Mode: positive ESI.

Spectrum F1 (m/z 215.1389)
84.0809/6 <C5H10N+>
100.0701/4
116.0707/100 <C5H10NO2+ (loss of C5H9NO)>
117.0669/5
120.9807/9
127.0615/5
127.0903/4
128.0713/4 <C6H10NO2+ (loss of C4H9NO)>
129.1014/4 <C6H13N2O+ (loss of C4H6O2)>
140.9953/6
142.9692/4
144.9796/5
159.9662/5
160.0953/5
170.0272/5
171.1501/5 <C9H19N2O+ (loss of CO2)>
175.0268/6
191.9741/4
197.0955/4
199.0592/5
215.1392/42 <C10H19N2O3+ (precursor)>
ID: Likely formula C10H18N2O3 ([M+H]+, ion C10H19N2O3+). A better scan would help confirm this. (p = 0.88). Elutes at 0.5 min.

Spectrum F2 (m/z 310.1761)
84.0437/3
90.0490/3
98.0612/10
99.0439/5 <C5H7O2+>
109.1034/2
116.0730/3
120.0790/3
126.0547/9 <C6H8NO2+>
127.0578/3
144.0655/2
146.0643/2
166.0899/3
167.1270/3
169.1307/3
177.1533/4
195.1124/10 <C10H15N2O2+>
196.0656/4
196.1241/3
197.1287/8 <C10H17N2O2+>
202.0834/3
213.0616/3
213.1239/100 <C10H17N2O3+ (loss of C5H7NO)>
214.1273/5
222.9405/3
230.0570/3
247.1151/2
253.0907/2
253.1535/3
258.1247/4 <C14H16N3O2+ (loss of CH8O2)>
265.2471/2
267.0825/3
270.0935/3
275.9256/3
292.1255/7
299.6726/2
310.1757/76 <C15H24N3O4+ (precursor)>
ID: [M+H]+ of C15H23N3O4; probably Pro-Pro-Pro, O=C(O)C1CCCN1C(=O)C1CCCN1C(=O)C1CCCN1 or a near isomer. (p = 0.71). Elutes at 0.5 min.
Chance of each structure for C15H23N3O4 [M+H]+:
Pro-Pro-Pro, O=C(O)C1CCCN1C(=O)C1CCCN1C(=O)C1CCCN1 (0.71)
other (0.29)

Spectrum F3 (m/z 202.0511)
75.0111/6
84.0431/5
86.0962/5 <C5H12N+>
119.9721/6
122.0944/100 <C6H13NNa+ (loss of SO3)>
123.0891/5
130.0572/5
140.0846/4
140.1055/8
155.1080/4
160.9554/4
161.8909/3
162.0027/6
163.0675/5
173.9903/4
178.1138/9
184.0596/4
187.0988/5
188.1265/5
197.0048/5
202.0536/12
ID: Likely Cyclamate, O=S(=O)(O)NC1CCCCC1 (C6H13NO3S, [M+Na]+). Likely class: Organic sulfuric acids and derivatives. (p = 0.79). Elutes at 0.8 min.
Chance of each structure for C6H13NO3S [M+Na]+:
Cyclamate, O=S(=O)(O)NC1CCCCC1 (0.79)
other (0.21)

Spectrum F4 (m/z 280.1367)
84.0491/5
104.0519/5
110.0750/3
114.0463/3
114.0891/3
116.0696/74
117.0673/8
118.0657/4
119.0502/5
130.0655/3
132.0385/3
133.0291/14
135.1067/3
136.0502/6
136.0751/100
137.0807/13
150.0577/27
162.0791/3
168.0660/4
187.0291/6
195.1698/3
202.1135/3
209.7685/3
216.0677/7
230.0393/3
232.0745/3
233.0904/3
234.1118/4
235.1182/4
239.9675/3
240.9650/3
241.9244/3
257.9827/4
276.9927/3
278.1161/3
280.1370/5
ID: Fragments with one fitting formula: 116.0696 C5H10NO2+. Tentative formulas, best first: C15H22NO2S+ (50% of fragment height). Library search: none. Elutes at 0.6 min.

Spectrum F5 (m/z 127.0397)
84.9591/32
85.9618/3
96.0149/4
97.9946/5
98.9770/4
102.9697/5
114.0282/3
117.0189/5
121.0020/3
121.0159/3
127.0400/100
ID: Ion formula probably C6H7O3+. A better scan would help confirm this. Elutes at 0.7 min.

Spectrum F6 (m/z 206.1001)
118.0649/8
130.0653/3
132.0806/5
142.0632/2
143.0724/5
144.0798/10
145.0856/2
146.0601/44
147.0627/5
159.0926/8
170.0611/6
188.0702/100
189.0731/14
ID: Fragments with one fitting formula: 132.0806 C9H10N+, 118.0649 C8H8N+. No confident formula. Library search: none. Elutes at 1.0 min.

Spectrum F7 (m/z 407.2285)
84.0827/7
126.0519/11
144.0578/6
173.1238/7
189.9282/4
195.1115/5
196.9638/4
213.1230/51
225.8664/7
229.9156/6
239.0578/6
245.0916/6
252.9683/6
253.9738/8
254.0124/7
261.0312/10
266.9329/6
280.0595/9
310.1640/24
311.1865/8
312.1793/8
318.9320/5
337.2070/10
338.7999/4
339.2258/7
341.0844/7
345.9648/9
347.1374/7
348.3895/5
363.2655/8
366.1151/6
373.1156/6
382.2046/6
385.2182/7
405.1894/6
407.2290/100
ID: Ion formula probably C20H31N4O5+. A better scan would help confirm this. Elutes at 0.6 min.

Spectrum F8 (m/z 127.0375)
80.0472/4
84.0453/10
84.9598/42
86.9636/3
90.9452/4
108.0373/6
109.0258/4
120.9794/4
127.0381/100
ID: Likely inorganic or metal-containing ion. A better scan would help confirm this. (p = 0.73). Elutes at 0.7 min.

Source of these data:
Species: Homo sapiens
Acquired on: impact
Time: day 6
Clinical group: healthy
Extract: ethanol-water (9:1)
Material: feces
Method: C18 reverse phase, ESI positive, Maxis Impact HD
Project: Malawi Legume Study
Tags: Stool, metabolomics
